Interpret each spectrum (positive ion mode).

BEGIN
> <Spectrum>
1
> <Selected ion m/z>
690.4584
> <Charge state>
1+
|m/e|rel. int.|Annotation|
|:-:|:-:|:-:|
|276.2686|100|C19H34N+|
|189.1277|32|C13H17O+|
|217.1228|29|C14H17O2+|
|109.0650|17|C7H9O+|
|133.1013|16|C10H13+|
|259.2419|15|C19H31+|
|119.0857|14|C9H11+|
|510.3951|14|C33H52NO3+|
|171.1170|14|C13H15+|
|105.0700|13|C8H9+|
|93.0701|13|C7H9+|
|95.0857|12|C7H11+|
|81.0701|12|C6H9+|
|161.0965|12|C11H13O+|
|108.0809|11|C7H10N+|
|91.0544|11|C7H7+|
|79.0546|11|C6H7+|
|492.3838|11|C33H50NO2+|
|94.0653|8|C6H8N+|
|117.0700|8|C9H9+|
|147.1169|8|C11H15+|
|143.0857|8|C11H11+|
|512.4085|8||
|107.0857|8|C8H11+|
|131.0857|8|C10H11+|
|447.3477|7|C28H47O4+|
|96.0808|7|C6H10N+|
|199.1122|7|C14H15O+|
END
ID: Best ion formula, uncertain: C39H64NO9+. Another ion of the same compound would help confirm this. It comes off at 13.6 min.

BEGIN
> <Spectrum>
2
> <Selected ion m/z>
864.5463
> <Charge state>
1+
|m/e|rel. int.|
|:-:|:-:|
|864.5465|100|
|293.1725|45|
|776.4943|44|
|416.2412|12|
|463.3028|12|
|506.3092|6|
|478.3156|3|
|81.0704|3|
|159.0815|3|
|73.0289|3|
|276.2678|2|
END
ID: Fragments with one fitting formula: 81.0704 C6H9+, 73.0289 C3H5O2+. It comes off at 13.4 min.

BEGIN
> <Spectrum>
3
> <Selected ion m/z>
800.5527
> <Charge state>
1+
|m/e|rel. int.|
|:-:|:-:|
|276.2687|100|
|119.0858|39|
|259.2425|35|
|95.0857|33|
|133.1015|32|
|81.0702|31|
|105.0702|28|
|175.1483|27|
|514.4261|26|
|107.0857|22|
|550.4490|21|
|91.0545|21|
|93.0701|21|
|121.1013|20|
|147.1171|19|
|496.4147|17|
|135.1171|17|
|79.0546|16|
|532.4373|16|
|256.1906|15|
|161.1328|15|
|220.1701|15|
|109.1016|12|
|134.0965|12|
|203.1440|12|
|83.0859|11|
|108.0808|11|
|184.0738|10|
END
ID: Fragments with one fitting formula: 161.1328 C12H17+, 147.1171 C11H15+, 135.1171 C10H15+, 134.0965 C9H12N+, 133.1015 C10H13+, 121.1013 C9H13+, 119.0858 C9H11+, 109.1016 C8H13+, 108.0808 C7H10N+, 107.0857 C8H11+, 105.0702 C8H9+, 95.0857 C7H11+, 93.0701 C7H9+, 91.0545 C7H7+, 83.0859 C6H11+, 81.0702 C6H9+, 79.0546 C6H7+. Often a marker: 91.0545 (benzyl or tropylium); isomers are possible. It comes off at 13.4 min.

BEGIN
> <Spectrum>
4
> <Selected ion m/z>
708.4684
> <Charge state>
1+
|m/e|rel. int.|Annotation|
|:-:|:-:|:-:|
|276.2686|100|C19H34N+|
|217.1228|37|C14H17O2+|
|107.0493|28|C7H7O+|
|113.0598|25|C6H9O2+|
|109.0649|23|C7H9O+|
|189.1276|22|C13H17O+|
|105.0700|21|C8H9+|
|133.1013|21|C10H13+|
|79.0545|20|C6H7+|
|510.3950|19|C33H52NO3+|
|135.0806|19|C9H11O+|
|199.1121|18|C14H15O+|
|259.2422|17|C19H31+|
|145.0650|17|C10H9O+|
|95.0857|16|C7H11+|
|252.1597|15|C14H22NO3+|
|81.0701|15|C6H9+|
|91.0543|14|C7H7+|
|133.0650|14|C9H9O+|
|108.0809|14|C7H10N+|
|93.0700|13|C7H9+|
|119.0857|13|C9H11+|
|117.0700|13|C9H9+|
|528.4053|12|C33H54NO4+|
|161.0964|11|C11H13O+|
|171.1171|11|C13H15+|
|94.0653|10|C6H8N+|
|96.0809|10|C6H10N+|
END
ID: Best ion formula, uncertain: C39H66NO10+. It comes off at 13.6 min.

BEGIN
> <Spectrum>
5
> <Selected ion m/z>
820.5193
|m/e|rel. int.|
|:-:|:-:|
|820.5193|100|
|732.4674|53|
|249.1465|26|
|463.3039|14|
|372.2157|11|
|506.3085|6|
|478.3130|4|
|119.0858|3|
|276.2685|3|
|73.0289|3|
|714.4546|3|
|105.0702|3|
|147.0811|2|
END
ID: Fragments with one fitting formula: 119.0858 C9H11+, 105.0702 C8H9+, 73.0289 C3H5O2+. It comes off at 13.5 min.

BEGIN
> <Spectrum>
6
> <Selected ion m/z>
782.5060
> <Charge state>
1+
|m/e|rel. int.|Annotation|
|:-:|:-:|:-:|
|276.2687|100|C19H34N+|
|217.1230|40|C14H17O2+|
|107.0493|32|C7H7O+|
|189.1279|25|C13H17O+|
|113.0600|24|C6H9O2+|
|510.3956|24|C33H52NO3+|
|528.4066|22|C33H54NO4+|
|105.0701|21|C8H9+|
|109.0650|21|C7H9O+|
|133.1014|21|C10H13+|
|79.0545|20|C6H7+|
|199.1121|20|C14H15O+|
|259.2424|20|C19H31+|
|252.1598|19|C14H22NO3+|
|145.0652|19|C10H9O+|
|135.0805|18|C9H11O+|
|95.0857|17|C7H11+|
|184.0738|17|C9H12O4+•|
|93.0701|15|C7H9+|
|133.0651|15|C9H9O+|
|546.4169|14|C33H56NO5+|
|117.0701|14|C9H9+|
|81.0702|14|C6H9+|
|119.0859|14|C9H11+|
|91.0544|12|C7H7+|
|161.0965|12|C11H13O+|
|171.1172|11|C13H15+|
|108.0811|11||
END
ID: Best ion formula, uncertain: C42H72NO12+. It comes off at 13.4 min.

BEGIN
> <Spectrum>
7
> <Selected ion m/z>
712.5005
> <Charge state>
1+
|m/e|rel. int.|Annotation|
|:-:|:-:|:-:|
|276.2688|100|C19H34N+|
|119.0858|33|C9H11+|
|81.0702|29|C6H9+|
|105.0701|29|C8H9+|
|95.0857|28|C7H11+|
|259.2423|28|C19H31+|
|133.1014|27|C10H13+|
|175.1485|27|C13H19+|
|93.0701|23|C7H9+|
|79.0545|21|C6H7+|
|91.0544|20|C7H7+|
|514.4266|18|C33H56NO3+|
|147.1171|17|C11H15+|
|496.4159|17||
|107.0857|16|C8H11+|
|135.1170|16|C10H15+|
|121.1014|15|C9H13+|
|220.1702|14|C14H22NO+|
|108.0810|13|C7H10N+|
|203.1436|12|C14H19O+|
|161.1329|12|C12H17+|
|256.1913|11|C14H26NO3+|
|96.0810|11|C6H10N+|
|109.1014|10|C8H13+|
|238.1806|9|C14H24NO2+|
|83.0858|9|C6H11+|
|94.0653|8|C6H8N+|
|447.3477|8|C28H47O4+|
END
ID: Probably HexCer 33:4;O4, C39H69NO10, as [M+H]+. It comes off at 13.3 min.

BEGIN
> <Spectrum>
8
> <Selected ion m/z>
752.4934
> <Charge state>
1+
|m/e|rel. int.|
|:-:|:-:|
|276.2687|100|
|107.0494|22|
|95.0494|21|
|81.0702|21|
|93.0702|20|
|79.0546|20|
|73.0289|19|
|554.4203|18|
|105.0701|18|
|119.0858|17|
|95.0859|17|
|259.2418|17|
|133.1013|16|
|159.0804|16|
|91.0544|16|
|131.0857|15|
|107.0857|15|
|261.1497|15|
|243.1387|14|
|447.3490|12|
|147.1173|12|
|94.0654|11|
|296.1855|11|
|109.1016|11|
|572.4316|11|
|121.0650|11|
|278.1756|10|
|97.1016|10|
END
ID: Losses from the precursor: C6H12O6 to 572.4316. Fragments with one fitting formula: 147.1173 C11H15+, 133.1013 C10H13+, 131.0857 C10H11+, 119.0858 C9H11+, 109.1016 C8H13+, 107.0857 C8H11+, 105.0701 C8H9+, 97.1016 C7H13+, 95.0859 C7H11+, 94.0654 C6H8N+, 93.0702 C7H9+, 91.0544 C7H7+, 81.0702 C6H9+, 79.0546 C6H7+, 73.0289 C3H5O2+. Often a marker: 91.0544 (benzyl or tropylium); isomers are possible. Candidate ion formulas, none certain: C41H70NO11+ (100% of fragment height). It comes off at 13.3 min.

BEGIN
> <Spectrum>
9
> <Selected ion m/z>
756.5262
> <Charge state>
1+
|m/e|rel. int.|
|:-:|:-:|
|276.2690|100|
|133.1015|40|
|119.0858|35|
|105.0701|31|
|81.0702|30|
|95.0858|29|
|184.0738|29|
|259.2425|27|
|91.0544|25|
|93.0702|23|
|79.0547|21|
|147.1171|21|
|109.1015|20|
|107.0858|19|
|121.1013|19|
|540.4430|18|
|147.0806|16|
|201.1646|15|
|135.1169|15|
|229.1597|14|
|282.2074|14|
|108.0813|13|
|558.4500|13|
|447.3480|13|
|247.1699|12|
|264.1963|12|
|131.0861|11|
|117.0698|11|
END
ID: Fragments with one fitting formula: 147.1171 C11H15+, 135.1169 C10H15+, 133.1015 C10H13+, 131.0861 C10H11+, 121.1013 C9H13+, 119.0858 C9H11+, 117.0698 C9H9+, 109.1015 C8H13+, 108.0813 C7H10N+, 107.0858 C8H11+, 105.0701 C8H9+, 95.0858 C7H11+, 93.0702 C7H9+, 91.0544 C7H7+, 81.0702 C6H9+, 79.0547 C6H7+. Often a marker: 91.0544 (benzyl or tropylium); isomers are possible. Candidate ion formulas, none certain: C41H74NO11+ (100% of fragment height). It comes off at 13.2 min.

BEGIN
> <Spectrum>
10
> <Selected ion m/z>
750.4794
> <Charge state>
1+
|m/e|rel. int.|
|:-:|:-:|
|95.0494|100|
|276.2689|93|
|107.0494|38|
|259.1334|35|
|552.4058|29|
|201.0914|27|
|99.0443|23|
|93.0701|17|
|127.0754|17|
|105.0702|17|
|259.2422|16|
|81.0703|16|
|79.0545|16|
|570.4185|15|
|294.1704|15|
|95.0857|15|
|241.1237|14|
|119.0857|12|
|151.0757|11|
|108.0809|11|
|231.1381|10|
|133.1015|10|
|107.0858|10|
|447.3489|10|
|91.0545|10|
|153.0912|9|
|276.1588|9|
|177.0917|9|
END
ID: Losses from the precursor: C6H12O6 to 570.4185. Fragments with one fitting formula: 133.1015 C10H13+, 119.0857 C9H11+, 108.0809 C7H10N+, 107.0858 C8H11+, 105.0702 C8H9+, 95.0857 C7H11+, 93.0701 C7H9+, 91.0545 C7H7+, 81.0703 C6H9+, 79.0545 C6H7+. Candidate ion formulas, none certain: C41H68NO11+ (100% of fragment height). It comes off at 13.3 min.

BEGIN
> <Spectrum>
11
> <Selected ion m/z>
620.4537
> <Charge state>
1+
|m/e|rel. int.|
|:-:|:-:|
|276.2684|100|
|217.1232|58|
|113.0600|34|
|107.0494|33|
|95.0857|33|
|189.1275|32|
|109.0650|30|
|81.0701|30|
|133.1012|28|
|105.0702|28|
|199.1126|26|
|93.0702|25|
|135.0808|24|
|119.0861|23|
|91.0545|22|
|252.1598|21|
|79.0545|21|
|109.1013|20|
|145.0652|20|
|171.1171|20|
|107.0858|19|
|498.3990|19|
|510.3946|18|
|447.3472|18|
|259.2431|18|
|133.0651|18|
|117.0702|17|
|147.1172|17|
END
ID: Fragments with one fitting formula: 171.1171 C13H15+, 147.1172 C11H15+, 133.1012 C10H13+, 119.0861 C9H11+, 117.0702 C9H9+, 109.1013 C8H13+, 107.0858 C8H11+, 105.0702 C8H9+, 95.0857 C7H11+, 93.0702 C7H9+, 91.0545 C7H7+, 81.0701 C6H9+, 79.0545 C6H7+. Often a marker: 91.0545 (benzyl or tropylium); isomers are possible. Candidate ion formulas, none certain: C36H62NO7+ (100% of fragment height). It comes off at 13.4 min.

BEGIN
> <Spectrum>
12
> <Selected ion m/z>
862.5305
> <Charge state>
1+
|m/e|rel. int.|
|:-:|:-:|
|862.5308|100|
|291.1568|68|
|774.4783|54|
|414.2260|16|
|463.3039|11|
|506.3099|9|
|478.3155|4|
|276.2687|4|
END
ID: Best ion formula, uncertain: C46H78NaO13+. What was isolated is the M+1 isotope of that ion. It comes off at 13.5 min.

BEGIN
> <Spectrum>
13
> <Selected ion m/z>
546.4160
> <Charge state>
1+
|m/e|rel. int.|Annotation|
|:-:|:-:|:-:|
|276.2688|100|C19H34N+|
|217.1230|64|C14H17O2+|
|107.0494|46|C7H7O+|
|113.0600|38|C6H9O2+|
|189.1278|36|C13H17O+|
|199.1122|33|C14H15O+|
|109.0650|32|C7H9O+|
|133.1014|31|C10H13+|
|79.0545|30|C6H7+|
|135.0807|29|C9H11O+|
|105.0701|26|C8H9+|
|145.0651|26|C10H9O+|
|95.0857|23|C7H11+|
|133.0651|22|C9H9O+|
|81.0702|22|C6H9+|
|93.0701|20|C7H9+|
|117.0702|19|C9H9+|
|252.1598|19|C14H22NO3+|
|91.0544|18|C7H7+|
|510.3958|18|C33H52NO3+ loss of 2 H2O|
|119.0858|17|C9H11+|
|161.0965|17|C11H13O+|
|259.2426|17|C19H31+|
|171.1173|16|C13H15+|
|108.0810|15|C7H10N+|
|498.3944|14|C32H52NO3+ loss of CH4O2|
|97.0650|14|C6H9O+|
|107.0857|14|C8H11+|
END
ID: Likely formula C33H55NO5 ([M+H]+, ion C33H56NO5+). It comes off at 13.4 min.

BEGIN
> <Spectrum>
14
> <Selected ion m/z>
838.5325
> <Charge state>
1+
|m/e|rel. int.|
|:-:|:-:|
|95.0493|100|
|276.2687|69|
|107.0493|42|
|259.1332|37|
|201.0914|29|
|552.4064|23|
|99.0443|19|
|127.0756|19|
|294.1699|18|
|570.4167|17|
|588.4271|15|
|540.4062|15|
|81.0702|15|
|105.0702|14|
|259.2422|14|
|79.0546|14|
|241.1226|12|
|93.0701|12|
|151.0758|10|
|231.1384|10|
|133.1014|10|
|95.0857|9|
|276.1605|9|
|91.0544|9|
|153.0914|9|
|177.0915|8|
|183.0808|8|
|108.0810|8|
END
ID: Fragments with one fitting formula: 133.1014 C10H13+, 108.0810 C7H10N+, 105.0702 C8H9+, 95.0857 C7H11+, 93.0701 C7H9+, 91.0544 C7H7+, 81.0702 C6H9+, 79.0546 C6H7+. It comes off at 13.2 min.

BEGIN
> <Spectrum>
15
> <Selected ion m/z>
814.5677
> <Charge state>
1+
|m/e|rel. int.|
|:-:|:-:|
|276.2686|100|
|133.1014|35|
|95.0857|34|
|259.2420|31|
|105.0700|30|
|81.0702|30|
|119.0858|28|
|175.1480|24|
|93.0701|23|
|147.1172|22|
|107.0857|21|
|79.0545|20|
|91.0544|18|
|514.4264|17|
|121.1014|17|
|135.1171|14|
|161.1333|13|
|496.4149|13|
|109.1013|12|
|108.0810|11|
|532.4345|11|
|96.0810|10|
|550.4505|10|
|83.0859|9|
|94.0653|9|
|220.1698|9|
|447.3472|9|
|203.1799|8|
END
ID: Fragments with one fitting formula: 161.1333 C12H17+, 147.1172 C11H15+, 135.1171 C10H15+, 133.1014 C10H13+, 121.1014 C9H13+, 119.0858 C9H11+, 109.1013 C8H13+, 108.0810 C7H10N+, 107.0857 C8H11+, 105.0700 C8H9+, 96.0810 C6H10N+, 95.0857 C7H11+, 94.0653 C6H8N+, 93.0701 C7H9+, 91.0544 C7H7+, 83.0859 C6H11+, 81.0702 C6H9+, 79.0545 C6H7+. Often a marker: 91.0544 (benzyl or tropylium); isomers are possible. It comes off at 13.7 min.

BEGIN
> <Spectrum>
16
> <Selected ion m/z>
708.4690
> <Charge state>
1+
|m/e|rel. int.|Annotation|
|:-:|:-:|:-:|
|276.2688|100|C19H34N+|
|217.1231|29|C14H17O2+|
|510.3948|21|C33H52NO3+|
|107.0493|21|C7H7O+|
|133.1015|21|C10H13+|
|259.2423|19|C19H31+|
|189.1277|19|C13H17O+|
|105.0701|18|C8H9+|
|79.0546|18|C6H7+|
|113.0598|16|C6H9O2+|
|135.0806|15|C9H11O+|
|528.4062|15|C33H54NO4+|
|109.0649|14|C7H9O+|
|81.0702|14|C6H9+|
|93.0701|14|C7H9+|
|95.0857|14|C7H11+|
|252.1599|14|C14H22NO3+|
|91.0544|13|C7H7+|
|199.1119|13|C14H15O+|
|119.0858|12|C9H11+|
|145.0651|12|C10H9O+|
|171.1174|11|C13H15+|
|133.0651|11|C9H9O+|
|147.1175|11|C11H15+|
|108.0810|11|C7H10N+|
|107.0860|10|C8H11+|
|447.3486|10|C28H47O4+|
|96.0809|10|C6H10N+|
END
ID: Best ion formula, uncertain: C39H66NO10+. It comes off at 13.1 min.

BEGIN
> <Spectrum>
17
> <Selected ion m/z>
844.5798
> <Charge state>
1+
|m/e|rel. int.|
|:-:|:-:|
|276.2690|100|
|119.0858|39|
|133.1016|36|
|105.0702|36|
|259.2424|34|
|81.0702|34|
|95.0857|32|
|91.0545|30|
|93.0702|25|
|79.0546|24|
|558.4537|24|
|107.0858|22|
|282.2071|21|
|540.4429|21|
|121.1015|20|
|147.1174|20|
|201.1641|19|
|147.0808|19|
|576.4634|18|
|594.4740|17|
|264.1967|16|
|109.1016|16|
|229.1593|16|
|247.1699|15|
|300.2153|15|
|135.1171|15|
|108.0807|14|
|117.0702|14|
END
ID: Fragments with one fitting formula: 147.1174 C11H15+, 135.1171 C10H15+, 133.1016 C10H13+, 121.1015 C9H13+, 119.0858 C9H11+, 117.0702 C9H9+, 109.1016 C8H13+, 108.0807 C7H10N+, 107.0858 C8H11+, 105.0702 C8H9+, 95.0857 C7H11+, 93.0702 C7H9+, 91.0545 C7H7+, 81.0702 C6H9+, 79.0546 C6H7+. Often a marker: 91.0545 (benzyl or tropylium); isomers are possible. It comes off at 13.2 min.

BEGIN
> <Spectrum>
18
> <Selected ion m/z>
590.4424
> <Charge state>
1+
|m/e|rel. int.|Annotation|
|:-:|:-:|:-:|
|276.2688|100|C19H34N+|
|159.0809|35|C11H11O+|
|107.0494|33|C7H7O+|
|79.0546|31|C6H7+|
|105.0701|27|C8H9+|
|261.1487|25|C16H21O3+|
|243.1384|24|C16H19O2+|
|93.0701|22|C7H9+|
|81.0702|21|C6H9+|
|119.0858|21|C9H11+|
|95.0857|20|C7H11+|
|259.2422|19|C19H31+|
|121.0651|19|C8H9O+|
|91.0544|19|C7H7+|
|133.1014|18|C10H13+|
|554.4214|18|C35H56NO4+ loss of 2 H2O|
|131.0858|17|C10H11+|
|278.1756|16|C16H24NO3+|
|95.0494|14|C6H7O+|
|107.0858|14|C8H11+|
|83.0494|13|C5H7O+|
|83.0858|13|C6H11+|
|215.1436|12|C15H19O+|
|108.0809|12|C7H10N+|
|121.1014|12|C9H13+|
|447.3481|12|C28H47O4+|
|572.4301|11|C35H58NO5+ loss of H2O|
|296.1860|11|C16H26NO4+|
END
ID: A weak lead: Cer 35:6;O5, C35H59NO6, [M+H]+. It comes off at 13.5 min.

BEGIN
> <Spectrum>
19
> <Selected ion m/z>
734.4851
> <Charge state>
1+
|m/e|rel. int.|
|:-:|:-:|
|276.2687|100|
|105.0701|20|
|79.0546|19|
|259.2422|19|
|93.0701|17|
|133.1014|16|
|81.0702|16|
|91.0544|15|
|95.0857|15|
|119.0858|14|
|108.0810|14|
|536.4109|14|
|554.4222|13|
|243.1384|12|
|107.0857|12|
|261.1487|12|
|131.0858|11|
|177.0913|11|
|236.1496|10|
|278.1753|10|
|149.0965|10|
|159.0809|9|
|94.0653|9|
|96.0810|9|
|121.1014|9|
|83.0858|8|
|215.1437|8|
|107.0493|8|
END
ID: Losses from the precursor: C6H12O6 to 554.4222. Fragments with one fitting formula: 133.1014 C10H13+, 131.0858 C10H11+, 121.1014 C9H13+, 119.0858 C9H11+, 108.0810 C7H10N+, 107.0857 C8H11+, 105.0701 C8H9+, 96.0810 C6H10N+, 95.0857 C7H11+, 94.0653 C6H8N+, 93.0701 C7H9+, 91.0544 C7H7+, 83.0858 C6H11+, 81.0702 C6H9+, 79.0546 C6H7+. Candidate ion formulas, none certain: C41H68NO10+ (100% of fragment height). It comes off at 13.5 min.

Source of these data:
Source given for the study: Solanum lycopersicum
Acquired on: Q Exactive
Method: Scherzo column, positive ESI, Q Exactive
Extract: methanol-water (1:1)
Material: soil
Data set: Tomato Endophyte Positive Mode
